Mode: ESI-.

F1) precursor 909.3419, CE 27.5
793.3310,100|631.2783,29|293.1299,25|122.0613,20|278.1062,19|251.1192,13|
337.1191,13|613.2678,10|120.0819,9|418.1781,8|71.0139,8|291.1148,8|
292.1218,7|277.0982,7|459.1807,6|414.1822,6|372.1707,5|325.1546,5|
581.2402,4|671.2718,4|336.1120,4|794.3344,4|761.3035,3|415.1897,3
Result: Low-mass fragments fit 122.0613 C7H8NO-, 120.0819 C8H10N-, 71.0139 C3H3O2-. Formula: undetermined. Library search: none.

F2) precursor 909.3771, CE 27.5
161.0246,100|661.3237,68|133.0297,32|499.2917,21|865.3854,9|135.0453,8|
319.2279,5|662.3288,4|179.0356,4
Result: Ion formula probably C44H61O20-. (p = 0.68).

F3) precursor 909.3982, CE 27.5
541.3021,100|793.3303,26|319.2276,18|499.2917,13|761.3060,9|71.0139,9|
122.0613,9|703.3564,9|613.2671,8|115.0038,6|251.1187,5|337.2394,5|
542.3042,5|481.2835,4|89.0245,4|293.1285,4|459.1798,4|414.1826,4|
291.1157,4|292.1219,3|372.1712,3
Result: Low-mass fragments fit 122.0613 C7H8NO-, 115.0038 C4H3O4-, 71.0139 C3H3O2-. Formula: undetermined. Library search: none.

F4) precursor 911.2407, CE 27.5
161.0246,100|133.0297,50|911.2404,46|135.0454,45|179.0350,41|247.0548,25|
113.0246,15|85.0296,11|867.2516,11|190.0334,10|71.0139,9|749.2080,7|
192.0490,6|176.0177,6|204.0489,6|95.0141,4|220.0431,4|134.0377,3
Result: Neutral losses: CO2 to 867.2516. Peaks explained: 161.0246 C9H5O3-, 135.0454 C8H7O2-, 133.0297 C8H5O2-. Ion formula probably C47H43O19-. (p = 0.51).

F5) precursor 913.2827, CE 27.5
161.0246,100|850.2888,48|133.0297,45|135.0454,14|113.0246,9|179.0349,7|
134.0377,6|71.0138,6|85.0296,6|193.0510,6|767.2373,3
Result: Low-mass fragments fit 113.0246 C5H5O3-, 85.0296 C4H5O2-, 71.0138 C3H3O2-. Formula: undetermined. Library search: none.

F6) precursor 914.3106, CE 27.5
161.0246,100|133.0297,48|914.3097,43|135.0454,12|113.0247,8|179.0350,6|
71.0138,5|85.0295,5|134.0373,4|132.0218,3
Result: Low-mass fragments fit 113.0247 C5H5O3-, 85.0295 C4H5O2-, 71.0138 C3H3O2-. Formula: undetermined. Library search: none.

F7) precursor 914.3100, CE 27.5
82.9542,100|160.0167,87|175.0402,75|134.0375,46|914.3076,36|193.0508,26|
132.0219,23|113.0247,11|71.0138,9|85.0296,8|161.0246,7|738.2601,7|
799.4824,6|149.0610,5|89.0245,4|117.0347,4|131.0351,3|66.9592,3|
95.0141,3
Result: Low-mass fragments fit 113.0247 C5H5O3-, 85.0296 C4H5O2-, 71.0138 C3H3O2-. Formula: undetermined. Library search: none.

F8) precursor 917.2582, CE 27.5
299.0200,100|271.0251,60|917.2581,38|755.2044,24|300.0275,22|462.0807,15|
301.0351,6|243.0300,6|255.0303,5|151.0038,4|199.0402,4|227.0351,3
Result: Neutral losses: C6H10O5 to 755.2044. Main product ions: 755.2044 C33H39O20-, 301.0351 C15H9O7-, 243.0300 C13H7O5-. Likely formula C39H50O25 ([M-H]-, ion C39H49O25-). Likely class: Flavonoids. (p = 0.99).
Structure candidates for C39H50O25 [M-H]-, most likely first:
  CC1OC(OCC2OC(Oc3c(-c4ccc(O)c(O)c4)oc4cc(OC5OC(CO)C(O)C(O)C5O)cc(O)c4c3=O)C(OC3OC(C)C(O)C(O)C3O)C(O)C2O)C(O)C(O)C1O: 0.19
  none of these: 0.81

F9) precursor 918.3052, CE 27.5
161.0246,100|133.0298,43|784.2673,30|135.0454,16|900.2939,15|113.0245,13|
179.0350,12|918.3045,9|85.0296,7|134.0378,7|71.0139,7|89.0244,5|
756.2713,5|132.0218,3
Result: Neutral losses: H2O to 900.2939. Low-mass fragments fit 113.0245 C5H5O3-, 85.0296 C4H5O2-, 71.0139 C3H3O2-. Formula: undetermined. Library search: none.

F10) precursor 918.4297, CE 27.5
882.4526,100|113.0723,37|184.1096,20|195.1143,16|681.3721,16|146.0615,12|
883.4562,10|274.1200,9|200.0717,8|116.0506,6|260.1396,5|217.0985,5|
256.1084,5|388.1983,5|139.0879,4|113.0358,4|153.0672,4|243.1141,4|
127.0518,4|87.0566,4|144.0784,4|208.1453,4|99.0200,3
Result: Neutral losses: HCl to 882.4526. Low-mass fragments fit 116.0506 C8H6N-, 113.0723 C5H9N2O-. Formula: undetermined. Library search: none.

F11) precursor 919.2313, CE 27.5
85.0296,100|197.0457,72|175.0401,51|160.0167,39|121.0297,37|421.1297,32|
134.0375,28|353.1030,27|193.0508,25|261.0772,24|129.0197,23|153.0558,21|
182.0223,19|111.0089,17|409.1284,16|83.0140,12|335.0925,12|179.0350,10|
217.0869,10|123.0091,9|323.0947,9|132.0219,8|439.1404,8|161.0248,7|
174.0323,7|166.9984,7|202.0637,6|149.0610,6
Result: Low-mass fragments fit 153.0558 C8H9O3-, 129.0197 C5H5O4-, 111.0089 C5H3O3-, 85.0296 C4H5O2-, 83.0140 C4H3O2-. Formula: undetermined. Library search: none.

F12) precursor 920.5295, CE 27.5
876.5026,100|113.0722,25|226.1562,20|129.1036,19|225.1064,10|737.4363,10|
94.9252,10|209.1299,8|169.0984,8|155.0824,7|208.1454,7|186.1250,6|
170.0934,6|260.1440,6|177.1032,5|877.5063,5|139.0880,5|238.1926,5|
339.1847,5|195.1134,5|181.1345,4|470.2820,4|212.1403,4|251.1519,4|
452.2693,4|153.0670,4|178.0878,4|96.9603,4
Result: Low-mass fragments fit 170.0934 C7H12N3O2-, 169.0984 C8H13N2O2-, 155.0824 C7H11N2O2-, 129.1036 C6H13N2O-, 113.0722 C5H9N2O-. Formula: undetermined. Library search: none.

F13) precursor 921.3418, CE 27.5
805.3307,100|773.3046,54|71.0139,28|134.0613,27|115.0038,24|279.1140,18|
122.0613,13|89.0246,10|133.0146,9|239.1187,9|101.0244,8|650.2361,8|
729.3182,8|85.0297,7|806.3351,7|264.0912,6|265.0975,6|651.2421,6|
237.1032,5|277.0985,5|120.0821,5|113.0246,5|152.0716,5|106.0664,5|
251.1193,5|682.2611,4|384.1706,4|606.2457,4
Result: Low-mass fragments fit 122.0613 C7H8NO-, 115.0038 C4H3O4-, 101.0244 C4H5O3-, 89.0246 C3H5O3-, 71.0139 C3H3O2-. Formula: undetermined. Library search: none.

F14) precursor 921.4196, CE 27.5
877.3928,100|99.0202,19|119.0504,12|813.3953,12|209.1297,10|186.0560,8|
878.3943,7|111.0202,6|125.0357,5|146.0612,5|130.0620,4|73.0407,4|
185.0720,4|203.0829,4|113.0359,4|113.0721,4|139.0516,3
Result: Low-mass fragments fit 125.0357 C5H5N2O2-, 111.0202 C4H3N2O2-, 99.0202 C3H3N2O2-. Formula: undetermined. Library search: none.

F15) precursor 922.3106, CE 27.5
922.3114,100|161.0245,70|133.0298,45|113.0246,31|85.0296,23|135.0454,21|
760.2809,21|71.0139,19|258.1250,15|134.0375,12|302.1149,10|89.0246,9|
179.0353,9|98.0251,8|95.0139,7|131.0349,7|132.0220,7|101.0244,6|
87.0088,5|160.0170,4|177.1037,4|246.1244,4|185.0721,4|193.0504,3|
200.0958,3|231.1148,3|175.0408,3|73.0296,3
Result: Low-mass fragments fit 113.0246 C5H5O3-, 98.0251 C4H4NO2-, 89.0246 C3H5O3-, 85.0296 C4H5O2-, 71.0139 C3H3O2-. Possible markers: 113.0246 (hexuronic acid or hexose fragment). Formula: undetermined. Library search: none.

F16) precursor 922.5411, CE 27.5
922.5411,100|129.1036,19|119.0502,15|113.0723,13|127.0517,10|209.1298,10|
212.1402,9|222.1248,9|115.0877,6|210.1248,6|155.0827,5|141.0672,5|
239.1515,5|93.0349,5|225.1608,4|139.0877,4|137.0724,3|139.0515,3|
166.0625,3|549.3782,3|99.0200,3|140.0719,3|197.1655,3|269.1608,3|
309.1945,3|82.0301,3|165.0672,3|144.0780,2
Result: Low-mass fragments fit 155.0827 C7H11N2O2-, 129.1036 C6H13N2O-, 127.0517 C5H7N2O2-, 115.0877 C5H11N2O-, 113.0723 C5H9N2O-. Formula: undetermined. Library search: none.

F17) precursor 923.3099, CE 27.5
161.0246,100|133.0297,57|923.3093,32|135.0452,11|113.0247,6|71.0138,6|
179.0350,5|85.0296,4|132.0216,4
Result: Low-mass fragments fit 113.0247 C5H5O3-, 71.0138 C3H3O2-. Formula: undetermined. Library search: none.

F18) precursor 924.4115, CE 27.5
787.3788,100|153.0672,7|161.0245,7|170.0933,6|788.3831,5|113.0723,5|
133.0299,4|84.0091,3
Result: Low-mass fragments fit 170.0933 C7H12N3O2-, 153.0672 C7H9N2O2-. Formula: undetermined. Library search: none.

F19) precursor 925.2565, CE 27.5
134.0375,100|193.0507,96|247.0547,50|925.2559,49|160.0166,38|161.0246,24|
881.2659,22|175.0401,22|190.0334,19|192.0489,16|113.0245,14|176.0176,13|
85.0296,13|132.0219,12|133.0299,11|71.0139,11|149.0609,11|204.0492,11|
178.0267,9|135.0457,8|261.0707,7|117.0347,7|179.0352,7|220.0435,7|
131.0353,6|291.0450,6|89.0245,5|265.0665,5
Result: Neutral losses: CO2 to 881.2659. Low-mass fragments fit 131.0353 C5H7O4-, 113.0245 C5H5O3-, 85.0296 C4H5O2-, 71.0139 C3H3O2-. Formula: undetermined. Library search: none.

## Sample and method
Species named by the depositors: Leonurus japonicus
Mass spectrometer: Q Exactive
Study: Reference metabolome of Leonurus japonicus, several tissues, redundant spectra removed
